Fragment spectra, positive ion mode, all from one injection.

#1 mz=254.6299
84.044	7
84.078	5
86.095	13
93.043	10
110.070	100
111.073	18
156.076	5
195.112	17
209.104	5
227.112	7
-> No formula scored well. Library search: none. Eluted at 0.7 min.

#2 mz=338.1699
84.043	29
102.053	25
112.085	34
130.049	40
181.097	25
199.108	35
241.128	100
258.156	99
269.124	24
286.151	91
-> No formula scored well. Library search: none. Eluted at 0.7 min.

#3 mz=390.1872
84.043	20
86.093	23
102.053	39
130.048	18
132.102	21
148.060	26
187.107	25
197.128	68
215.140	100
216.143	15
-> [M+H]+ of C16H27N3O8; a weak lead is Glu-Leu-Glu, CC(C)CC(NC(=O)C(N)CCC(=O)O)C(=O)NC(CCC(=O)O)C(=O)O or something close to it. Estimated probability 0.51. Eluted at 0.6 min.
Fragment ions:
197.128 C10H17N2O2+
187.107 C8H15N2O3+
148.060 C5H10NO4+
132.102 C6H14NO2+
130.048 C5H8NO3+
102.053 C4H8NO2+
84.043 C4H6NO+
Candidates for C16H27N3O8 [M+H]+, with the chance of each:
21% Glu-Leu-Glu, CC(C)CC(NC(=O)C(N)CCC(=O)O)C(=O)NC(CCC(=O)O)C(=O)O
79% none of these

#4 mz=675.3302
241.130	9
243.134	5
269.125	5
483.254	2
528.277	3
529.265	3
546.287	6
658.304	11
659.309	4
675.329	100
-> C27H47N8O12+; most likely C27H46N8O12 as [M+H]+. No structure assigned. Estimated probability 0.87. Eluted at 0.7 min.
Fragment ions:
675.329 precursor
658.304 C27H44N7O12+
Candidates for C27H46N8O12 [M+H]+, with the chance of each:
16% CC(C)CC(NC(=O)C(CCC(=O)O)NC(=O)C(N)CCCN=C(N)N)C(=O)NC(CCC(=O)O)C(=O)NC(CCC(=O)O)C(=O)O
5% CCC(C)C(NC(=O)C(CCC(=O)O)NC(=O)C(N)CCCNC(=N)N)C(=O)NC(CCC(=O)O)C(=O)NC(CCC(=O)O)C(=O)O (in silico)
79% none of these

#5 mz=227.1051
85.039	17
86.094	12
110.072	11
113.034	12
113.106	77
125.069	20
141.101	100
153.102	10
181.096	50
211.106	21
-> Fragments with one fitting formula: 113.106 C6H13N2+. No formula scored well. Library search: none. Eluted at 0.7 min.

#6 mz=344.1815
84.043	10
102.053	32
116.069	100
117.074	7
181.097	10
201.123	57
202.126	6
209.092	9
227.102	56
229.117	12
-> [M+H]+ of C15H25N3O6; a weak lead is Glu-Val-Pro, CC(C)C(NC(=O)C(N)CCC(=O)O)C(=O)N1CCCC1C(=O)O or something close to it. Estimated probability 0.55. Eluted at 0.6 min.
Fragment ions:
229.117 C10H17N2O4+
227.102 C10H15N2O4+
209.092 C10H13N2O3+
201.123 C9H17N2O3+
181.097 C9H13N2O2+
116.069 C5H10NO2+
102.053 C4H8NO2+
84.043 C4H6NO+
Candidates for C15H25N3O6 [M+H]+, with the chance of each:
55% Glu-Val-Pro, CC(C)C(NC(=O)C(N)CCC(=O)O)C(=O)N1CCCC1C(=O)O
45% none of these

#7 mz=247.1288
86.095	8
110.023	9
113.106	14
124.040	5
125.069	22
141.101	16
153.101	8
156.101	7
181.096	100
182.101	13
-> [M+H]+ of C10H18N2O5; a weak lead is aspartylleucine, CC(C)CC(NC(=O)C(N)CC(=O)O)C(=O)O or something close to it. Estimated probability 0.55. Eluted at 0.6 min.
Fragment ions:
181.096 C9H13N2O2+
156.101 C8H14NO2+
153.101 C8H13N2O+
141.101 C7H13N2O+
125.069 C6H9N2O+
113.106 C6H13N2+
110.023 C5H4NO2+
86.095 C5H12N+

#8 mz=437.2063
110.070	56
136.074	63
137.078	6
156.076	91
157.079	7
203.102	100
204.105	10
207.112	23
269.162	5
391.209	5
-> C20H29N4O7+; most likely C20H28N4O7 as [M+H]+. No structure assigned. A better scan would help confirm this. Estimated probability 0.76. Eluted at 0.8 min.
Fragment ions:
269.162 C17H21N2O+
207.112 C11H15N2O2+
203.102 C8H15N2O4+
156.076 C6H10N3O2+
136.074 C8H10NO+
110.070 C5H8N3+
Candidates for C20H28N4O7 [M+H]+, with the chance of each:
10% CC(NC(=O)C(N)Cc1ccc(O)cc1)C(=O)N1CCCC1C(=O)NC(CO)C(=O)O (in silico)
90% none of these

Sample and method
Organism or sample type: Staphylococcus aureus
MS platform: impact
Study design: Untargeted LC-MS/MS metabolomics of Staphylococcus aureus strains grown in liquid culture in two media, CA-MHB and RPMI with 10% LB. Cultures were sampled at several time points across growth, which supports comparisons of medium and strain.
Time: 1.50 h
Method: positive polarity, MS2
Medium: CA-MHB
Strain: D712
Data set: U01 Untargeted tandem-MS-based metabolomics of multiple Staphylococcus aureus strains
